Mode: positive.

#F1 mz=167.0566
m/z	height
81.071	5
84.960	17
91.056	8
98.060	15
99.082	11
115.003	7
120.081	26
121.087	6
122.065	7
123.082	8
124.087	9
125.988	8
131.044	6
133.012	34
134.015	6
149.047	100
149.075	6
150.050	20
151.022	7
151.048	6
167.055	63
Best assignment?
Neutral losses: H2O to 149.047. RT = 378 s

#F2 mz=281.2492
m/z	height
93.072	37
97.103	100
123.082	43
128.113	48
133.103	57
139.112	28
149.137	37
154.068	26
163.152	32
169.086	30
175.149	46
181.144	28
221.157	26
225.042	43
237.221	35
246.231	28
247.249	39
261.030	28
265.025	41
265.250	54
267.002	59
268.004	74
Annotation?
Ion formula probably C18H33O2+. The call may need more than this one scan. Some main peaks are unassigned, so the spectrum may be mixed. RT = 396 s

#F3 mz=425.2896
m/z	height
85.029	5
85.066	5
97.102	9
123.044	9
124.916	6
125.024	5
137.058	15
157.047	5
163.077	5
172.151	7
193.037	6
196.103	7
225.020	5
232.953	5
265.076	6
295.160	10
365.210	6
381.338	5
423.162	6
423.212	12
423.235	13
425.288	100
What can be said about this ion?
Small ions: 125.024 C6H5O3+, 97.102 C7H13+, 85.029 C4H5O2+. RT = 403 s

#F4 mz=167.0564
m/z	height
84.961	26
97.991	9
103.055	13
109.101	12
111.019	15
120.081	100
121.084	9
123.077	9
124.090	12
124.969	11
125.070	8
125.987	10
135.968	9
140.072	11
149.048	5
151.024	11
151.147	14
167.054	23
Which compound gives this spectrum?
Ion formula probably C6H7N4O2+. The call may need more than this one scan. Some main peaks are unassigned, so the spectrum may be mixed. RT = 411 s

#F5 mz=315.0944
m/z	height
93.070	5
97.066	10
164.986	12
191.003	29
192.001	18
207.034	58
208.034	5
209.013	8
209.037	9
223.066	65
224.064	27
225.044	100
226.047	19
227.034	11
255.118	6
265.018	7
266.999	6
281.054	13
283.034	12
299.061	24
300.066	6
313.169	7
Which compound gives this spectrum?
Small ions: 97.066 C6H9O+, 93.070 C7H9+. RT = 425 s

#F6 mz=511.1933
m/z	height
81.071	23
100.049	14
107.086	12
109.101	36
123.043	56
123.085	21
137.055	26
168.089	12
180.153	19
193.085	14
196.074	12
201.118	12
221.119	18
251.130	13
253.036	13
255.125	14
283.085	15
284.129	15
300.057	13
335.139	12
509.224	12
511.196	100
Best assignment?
Small ions: 109.101 C8H13+, 107.086 C8H11+, 81.071 C6H9+. RT = 451 s

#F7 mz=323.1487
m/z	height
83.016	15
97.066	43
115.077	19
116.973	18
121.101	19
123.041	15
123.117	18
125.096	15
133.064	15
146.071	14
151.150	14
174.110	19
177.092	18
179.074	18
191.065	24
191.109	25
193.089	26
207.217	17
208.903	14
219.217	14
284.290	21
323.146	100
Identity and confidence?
Neutral losses: C6H10O4 to 177.092. Small ions: 146.071 C8H8N3+, 123.117 C9H15+, 121.101 C9H13+. RT = 458 s

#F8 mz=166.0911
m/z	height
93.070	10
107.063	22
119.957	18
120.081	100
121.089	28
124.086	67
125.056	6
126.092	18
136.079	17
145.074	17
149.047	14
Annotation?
No confident match or formula. RT = 490 s

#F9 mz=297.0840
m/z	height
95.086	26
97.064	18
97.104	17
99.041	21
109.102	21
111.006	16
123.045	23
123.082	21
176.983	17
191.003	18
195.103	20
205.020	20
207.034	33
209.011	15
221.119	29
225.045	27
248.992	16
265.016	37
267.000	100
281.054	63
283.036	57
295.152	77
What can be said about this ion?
Small ions: 123.082 C8H11O+, 123.045 C7H7O2+, 95.086 C7H11+. RT = 543 s

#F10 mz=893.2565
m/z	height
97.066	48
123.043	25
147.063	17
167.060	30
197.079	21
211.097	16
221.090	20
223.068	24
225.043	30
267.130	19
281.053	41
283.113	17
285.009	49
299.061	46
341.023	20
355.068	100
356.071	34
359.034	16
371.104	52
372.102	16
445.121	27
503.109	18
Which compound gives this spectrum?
No confident match or formula. RT = 558 s

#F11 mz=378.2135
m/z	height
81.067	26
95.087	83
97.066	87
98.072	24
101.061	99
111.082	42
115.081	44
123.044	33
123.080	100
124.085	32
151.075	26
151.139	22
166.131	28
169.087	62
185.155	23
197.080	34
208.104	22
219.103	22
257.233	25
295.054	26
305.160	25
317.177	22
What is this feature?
Ion formula probably C17H32NO8+. RT = 582 s

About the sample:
Organism: Eggerthella lenta
Acquired on: maXis
Preparation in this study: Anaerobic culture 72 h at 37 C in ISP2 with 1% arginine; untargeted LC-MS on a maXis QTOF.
Sample metadata: setting: anaerobic, 37 C; medium: ISP2 with 1% arginine; method: maXis; strain: DSM2243DSMZ; time: 72 h
Study: UCSF E lenta cultures of 30 isolates
